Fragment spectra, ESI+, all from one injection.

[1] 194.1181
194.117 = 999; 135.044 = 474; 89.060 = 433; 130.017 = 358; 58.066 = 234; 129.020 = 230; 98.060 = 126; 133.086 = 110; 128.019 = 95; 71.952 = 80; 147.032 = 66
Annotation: Neutral losses: C3H9N to 135.044. Tentative composition C11H16NO2+. This scan alone may not settle the call. Observed at 1290 s.

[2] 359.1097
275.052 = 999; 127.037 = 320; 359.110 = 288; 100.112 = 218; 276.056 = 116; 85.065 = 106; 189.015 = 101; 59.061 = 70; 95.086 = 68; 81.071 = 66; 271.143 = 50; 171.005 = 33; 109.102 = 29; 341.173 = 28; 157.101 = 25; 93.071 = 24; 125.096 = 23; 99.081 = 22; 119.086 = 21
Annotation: By mass alone: 100.112 C6H14N+. Observed at 474 s.

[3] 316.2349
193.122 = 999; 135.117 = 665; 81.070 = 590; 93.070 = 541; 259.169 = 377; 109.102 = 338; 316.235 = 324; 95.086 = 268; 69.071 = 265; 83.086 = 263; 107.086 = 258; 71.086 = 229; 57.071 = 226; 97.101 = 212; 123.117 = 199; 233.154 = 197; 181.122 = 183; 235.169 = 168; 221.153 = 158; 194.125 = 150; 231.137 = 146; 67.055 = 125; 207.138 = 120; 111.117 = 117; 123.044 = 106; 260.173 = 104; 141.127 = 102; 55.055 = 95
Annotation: Likely formula C21H30O2 ([M+H]+, ion C21H31O2+). The selected precursor is its M+1 isotope peak. Observed at 760 s.

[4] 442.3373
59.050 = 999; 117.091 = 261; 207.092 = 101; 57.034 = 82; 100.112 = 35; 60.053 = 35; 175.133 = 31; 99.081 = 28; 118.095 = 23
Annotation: Tentative composition C21H48NO8+. This spectrum alone may not be enough to confirm it. Observed at 491 s.
Candidates for C21H44O8 [M+NH4]+, with the chance of each: PPG (7), CC(O)COC(C)COC(C)COC(C)COC(C)COC(C)COC(C)CO (49%); other (51%)

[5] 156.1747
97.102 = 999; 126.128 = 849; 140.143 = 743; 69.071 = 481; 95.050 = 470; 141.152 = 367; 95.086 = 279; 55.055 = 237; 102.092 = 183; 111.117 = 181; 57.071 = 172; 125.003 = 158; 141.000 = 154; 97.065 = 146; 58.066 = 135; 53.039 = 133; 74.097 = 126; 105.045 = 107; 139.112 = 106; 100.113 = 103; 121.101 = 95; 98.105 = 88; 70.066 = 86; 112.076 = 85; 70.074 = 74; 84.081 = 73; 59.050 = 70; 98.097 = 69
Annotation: Neutral losses: C2H7N to 111.117, C4H8 to 100.113, C3H9N to 97.102. The ion is C10H22N+. This scan alone may not settle the call. Observed at 1162 s.

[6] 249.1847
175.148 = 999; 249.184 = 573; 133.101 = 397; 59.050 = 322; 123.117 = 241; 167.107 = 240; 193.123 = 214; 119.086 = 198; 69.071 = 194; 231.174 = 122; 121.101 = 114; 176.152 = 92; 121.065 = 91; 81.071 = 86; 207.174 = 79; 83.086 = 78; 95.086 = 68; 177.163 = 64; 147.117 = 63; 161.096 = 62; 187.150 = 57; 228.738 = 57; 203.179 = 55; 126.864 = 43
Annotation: Neutral losses: H2O to 231.174, C4H8 to 193.123. Likely formula C16H24O2 ([M+H]+, ion C16H25O2+). Observed at 838 s.

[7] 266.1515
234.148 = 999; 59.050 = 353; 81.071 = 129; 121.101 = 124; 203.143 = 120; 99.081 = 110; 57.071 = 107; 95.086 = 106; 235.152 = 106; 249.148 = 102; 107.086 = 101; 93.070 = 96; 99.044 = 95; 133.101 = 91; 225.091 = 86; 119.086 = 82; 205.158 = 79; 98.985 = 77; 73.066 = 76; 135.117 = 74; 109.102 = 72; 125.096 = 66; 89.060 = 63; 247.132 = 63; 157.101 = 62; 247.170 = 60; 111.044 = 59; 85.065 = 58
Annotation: The ion is C13H25KNO2+. This ion alone may not settle the call. Much of the strong signal is not assigned to this ion. Observed at 578 s.

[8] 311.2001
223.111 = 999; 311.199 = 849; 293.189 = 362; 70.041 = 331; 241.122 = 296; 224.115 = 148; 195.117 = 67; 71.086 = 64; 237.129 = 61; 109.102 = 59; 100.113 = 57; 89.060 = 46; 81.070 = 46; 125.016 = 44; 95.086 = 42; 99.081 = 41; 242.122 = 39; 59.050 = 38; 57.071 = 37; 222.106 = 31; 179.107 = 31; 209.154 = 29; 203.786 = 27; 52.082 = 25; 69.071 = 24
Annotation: Fragments: 241.122 C16H17O2+, 223.111 C16H15O+. Tentatively Cannabinol, CCCCCc1cc(O)c2c(c1)OC(C)(C)c1ccc(C)cc1-2 or a related isomer (C21H26O2, [M+H]+). Observed at 745 s.
Candidates for C21H26O2 [M+H]+, with the chance of each: Cannabinol, CCCCCc1cc(O)c2c(c1)OC(C)(C)c1ccc(C)cc1-2 (19%); 2,4,6-trimethyl-3-pentyl-6H-benzo[c]chromen-1-ol, CCCCCc1c(C)c(O)c2c(c1C)OC(C)c1ccccc1-2 (3%); other (78%)

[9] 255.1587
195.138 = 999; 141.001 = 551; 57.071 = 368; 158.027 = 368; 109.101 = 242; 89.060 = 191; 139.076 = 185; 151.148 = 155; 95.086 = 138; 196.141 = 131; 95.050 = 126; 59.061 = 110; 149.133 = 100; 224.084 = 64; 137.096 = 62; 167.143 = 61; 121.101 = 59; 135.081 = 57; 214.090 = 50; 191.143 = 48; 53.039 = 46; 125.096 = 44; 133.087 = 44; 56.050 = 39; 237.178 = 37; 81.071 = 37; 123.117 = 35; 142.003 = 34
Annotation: Neutral losses: C2H4O2 to 195.138, C6H10O4 to 109.101. Peaks explained: 195.138 C12H19O2+, 151.148 C11H19+, 139.076 C8H11O2+, 109.101 C8H13+, 95.086 C7H11+, 57.071 C4H9+. Likely formula C14H22O4 ([M+H]+, ion C14H23O4+). Observed at 607 s.

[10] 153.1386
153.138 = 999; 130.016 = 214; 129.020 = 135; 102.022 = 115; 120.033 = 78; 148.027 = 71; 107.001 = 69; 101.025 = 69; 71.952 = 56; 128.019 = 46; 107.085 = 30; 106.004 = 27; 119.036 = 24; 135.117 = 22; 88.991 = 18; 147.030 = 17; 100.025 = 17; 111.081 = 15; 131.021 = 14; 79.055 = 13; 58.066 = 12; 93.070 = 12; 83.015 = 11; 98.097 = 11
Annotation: Fragments: 107.085 C8H11+, 79.055 C6H7+, 58.066 C3H8N+. Tentative composition C9H17N2+. Observed at 1022 s.

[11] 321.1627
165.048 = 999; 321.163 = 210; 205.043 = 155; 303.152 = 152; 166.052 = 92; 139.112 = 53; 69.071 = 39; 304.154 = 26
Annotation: Neutral losses: H2O to 303.152. Fragment formulas: 303.152 C17H23N2OS+, 205.043 C10H9N2OS+, 165.048 C8H9N2S+, 139.112 C9H15O+. Likely formula C17H24N2O2S ([M+H]+, ion C17H25N2O2S+). Observed at 748 s.

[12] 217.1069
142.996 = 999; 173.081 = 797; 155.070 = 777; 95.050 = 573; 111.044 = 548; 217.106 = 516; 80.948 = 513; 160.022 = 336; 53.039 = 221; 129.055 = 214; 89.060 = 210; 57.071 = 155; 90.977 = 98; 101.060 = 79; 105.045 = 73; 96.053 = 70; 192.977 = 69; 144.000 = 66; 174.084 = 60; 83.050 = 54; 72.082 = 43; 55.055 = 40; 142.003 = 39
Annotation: Fragments: 173.081 C8H13O4+, 155.070 C8H11O3+, 111.044 C6H7O2+, 95.050 C6H7O+. Tentative composition C10H17O5+. Observed at 1207 s.

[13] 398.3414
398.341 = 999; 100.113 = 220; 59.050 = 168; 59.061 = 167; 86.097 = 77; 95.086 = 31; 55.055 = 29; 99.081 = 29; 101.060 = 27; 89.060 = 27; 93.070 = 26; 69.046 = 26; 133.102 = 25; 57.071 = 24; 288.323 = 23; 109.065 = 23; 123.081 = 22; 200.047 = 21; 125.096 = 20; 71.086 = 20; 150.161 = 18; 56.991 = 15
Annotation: By mass alone: 101.060 C5H9O2+, 100.113 C6H14N+, 99.081 C6H11O+, 95.086 C7H11+, 93.070 C7H9+. Observed at 531 s.

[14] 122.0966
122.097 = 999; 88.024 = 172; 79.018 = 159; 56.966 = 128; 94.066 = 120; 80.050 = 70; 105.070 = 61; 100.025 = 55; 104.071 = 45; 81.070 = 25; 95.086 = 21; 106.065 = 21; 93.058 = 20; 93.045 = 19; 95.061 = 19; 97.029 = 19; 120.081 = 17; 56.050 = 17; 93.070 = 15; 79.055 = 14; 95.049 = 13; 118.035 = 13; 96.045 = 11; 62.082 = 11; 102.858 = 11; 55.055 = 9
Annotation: Neutral losses: NH3 to 105.070, HCN to 95.086, C2H4 to 94.066, C3H6 to 80.050. Tentative composition C8H12N+. This spectrum alone may not be enough to confirm it. Observed at 851 s.

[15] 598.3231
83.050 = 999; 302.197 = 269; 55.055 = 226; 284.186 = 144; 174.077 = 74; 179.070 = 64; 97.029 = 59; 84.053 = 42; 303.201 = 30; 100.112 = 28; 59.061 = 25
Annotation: By mass alone: 174.077 C8H8N5+, 97.029 C5H5O2+. Observed at 567 s.

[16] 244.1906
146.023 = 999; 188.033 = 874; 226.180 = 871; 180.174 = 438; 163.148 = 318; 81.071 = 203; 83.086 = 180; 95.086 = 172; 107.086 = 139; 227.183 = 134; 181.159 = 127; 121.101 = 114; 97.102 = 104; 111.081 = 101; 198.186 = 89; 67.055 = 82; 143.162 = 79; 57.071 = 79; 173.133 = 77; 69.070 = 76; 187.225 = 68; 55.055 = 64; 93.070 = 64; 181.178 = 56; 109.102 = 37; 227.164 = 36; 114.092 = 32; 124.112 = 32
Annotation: Neutral losses: H2O to 226.180, CH2O2 + H2O to 180.174. Fragment formulas: 226.180 C13H24NO2+, 180.174 C12H22N+, 163.148 C12H19+. Likely formula C13H25NO3 ([M+H]+, ion C13H26NO3+). Observed at 498 s.

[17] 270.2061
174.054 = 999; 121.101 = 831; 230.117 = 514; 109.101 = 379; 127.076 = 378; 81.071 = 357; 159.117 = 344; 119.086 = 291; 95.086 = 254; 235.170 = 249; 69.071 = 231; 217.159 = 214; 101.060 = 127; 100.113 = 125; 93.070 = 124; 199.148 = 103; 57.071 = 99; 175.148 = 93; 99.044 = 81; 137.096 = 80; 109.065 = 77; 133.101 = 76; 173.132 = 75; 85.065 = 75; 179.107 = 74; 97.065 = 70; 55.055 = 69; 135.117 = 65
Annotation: Neutral losses: H2O + NH3 to 235.170. Main product ions: 127.076 C7H11O2+, 121.101 C9H13+, 109.101 C8H13+. Likely formula C15H24O3 ([M+NH4]+, ion C15H28NO3+). Observed at 676 s.

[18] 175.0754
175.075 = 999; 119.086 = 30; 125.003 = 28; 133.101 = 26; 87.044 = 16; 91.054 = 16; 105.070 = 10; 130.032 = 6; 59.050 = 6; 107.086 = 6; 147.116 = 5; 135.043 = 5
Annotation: Tentative composition C11H11O2+. This spectrum alone may not be enough to confirm it. Observed at 483 s.

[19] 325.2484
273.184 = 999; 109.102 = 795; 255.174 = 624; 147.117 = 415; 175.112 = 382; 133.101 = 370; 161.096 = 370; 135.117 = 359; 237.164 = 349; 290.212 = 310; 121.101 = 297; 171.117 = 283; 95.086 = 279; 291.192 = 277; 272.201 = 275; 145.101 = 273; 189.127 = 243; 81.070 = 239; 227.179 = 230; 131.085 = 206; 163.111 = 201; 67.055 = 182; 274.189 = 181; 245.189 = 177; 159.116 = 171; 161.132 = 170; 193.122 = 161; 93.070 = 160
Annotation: Neutral losses: H2O + NH3 to 290.212. Tentative composition C18H33N2O3+. This spectrum alone may not be enough to confirm it. Observed at 460 s.

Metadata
Organism listed for the study: Water
Preparation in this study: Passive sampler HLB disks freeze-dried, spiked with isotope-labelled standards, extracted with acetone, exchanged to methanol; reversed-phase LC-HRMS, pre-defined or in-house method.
Material: river water passive sampler extract
Method: in-house method, reversed-phase LC-HRMS
Tags: Network
